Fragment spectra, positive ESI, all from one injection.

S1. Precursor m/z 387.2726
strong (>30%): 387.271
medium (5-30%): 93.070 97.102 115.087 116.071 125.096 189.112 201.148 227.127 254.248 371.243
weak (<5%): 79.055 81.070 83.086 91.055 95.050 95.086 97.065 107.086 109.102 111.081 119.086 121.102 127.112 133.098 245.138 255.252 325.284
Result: Likely formula C19H40O6 ([M+Na]+, ion C19H40NaO6+). This ion alone may not settle the call. Estimated probability 0.72. Observed at 5.1 min.
Annotated peaks: 387.271 = precursor; 201.148 = C11H21O3+ loss of C8H19NaO3; 189.112 = C9H17O4+ loss of C10H23NaO2; 127.112 = C8H15O+; 125.096 = C8H13O+; 121.102 = C9H13+; 119.086 = C9H11+; 111.081 = C7H11O+; 109.102 = C8H13+; 107.086 = C8H11+; 97.102 = C7H13+; 97.065 = C6H9O+; 95.086 = C7H11+; 95.050 = C6H7O+; 93.070 = C7H9+; 91.055 = C7H7+; 83.086 = C6H11+; 81.070 = C6H9+; 79.055 = C6H7+

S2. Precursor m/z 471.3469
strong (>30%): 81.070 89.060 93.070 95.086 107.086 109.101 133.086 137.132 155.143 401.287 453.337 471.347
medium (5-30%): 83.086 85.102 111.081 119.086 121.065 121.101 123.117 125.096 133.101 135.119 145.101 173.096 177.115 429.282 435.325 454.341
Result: Likely formula C30H46O4 ([M+H]+, ion C30H47O4+). Estimated probability 0.89. Observed at 5.1 min.
Annotated peaks: 471.347 = precursor; 453.337 = C30H45O3+ loss of H2O; 435.325 = C30H43O2+ loss of 2 H2O; 173.096 = C12H13O+; 155.143 = C10H19O+; 145.101 = C11H13+; 137.132 = C10H17+; 133.101 = C10H13+; 125.096 = C8H13O+; 123.117 = C9H15+; 121.101 = C9H13+; 121.065 = C8H9O+; 119.086 = C9H11+; 111.081 = C7H11O+; 109.101 = C8H13+; 107.086 = C8H11+; 95.086 = C7H11+; 93.070 = C7H9+; 85.102 = C6H13+; 83.086 = C6H11+; 81.070 = C6H9+

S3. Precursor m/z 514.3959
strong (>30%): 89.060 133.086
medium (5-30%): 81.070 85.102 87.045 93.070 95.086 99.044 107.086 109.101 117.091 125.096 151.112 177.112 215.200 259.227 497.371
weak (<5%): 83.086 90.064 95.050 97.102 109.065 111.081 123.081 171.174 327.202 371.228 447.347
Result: [M+NH4]+ of C25H52O9; best candidate, uncertain: CCCCCCCCCOCCOCCOCCOCCOCCOCCOCCOCCO. Likely class: Organooxygen compounds. Estimated probability 0.61. Observed at 5.1 min.
Structure candidates for C25H52O9 [M+NH4]+, most likely first: 0.61 CCCCCCCCCOCCOCCOCCOCCOCCOCCOCCOCCO; 0.39 not listed
Annotated peaks: 497.371 = C25H53O9+ loss of NH3; 371.228 = C16H35O9+ loss of C9H21N; 327.202 = C14H31O8+ loss of C11H25NO; 259.227 = C15H31O3+; 215.200 = C13H27O2+; 177.112 = C8H17O4+; 171.174 = C11H23O+; 151.112 = C10H15O+; 133.086 = C6H13O3+; 125.096 = C8H13O+; 117.091 = C6H13O2+; 109.101 = C8H13+; 109.065 = C7H9O+; 107.086 = C8H11+; 99.044 = C5H7O2+; 95.086 = C7H11+; 93.070 = C7H9+; 89.060 = C4H9O2+; 87.045 = C4H7O2+; 85.102 = C6H13+; 81.070 = C6H9+

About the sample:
Source given for the study: environmental samples
Acquired on: Q-Exactive
Preparation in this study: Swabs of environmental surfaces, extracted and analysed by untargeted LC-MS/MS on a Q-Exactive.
Setting: human habitat
Material: environmental swab
Title: MS Human Habitat Group 2
Accession: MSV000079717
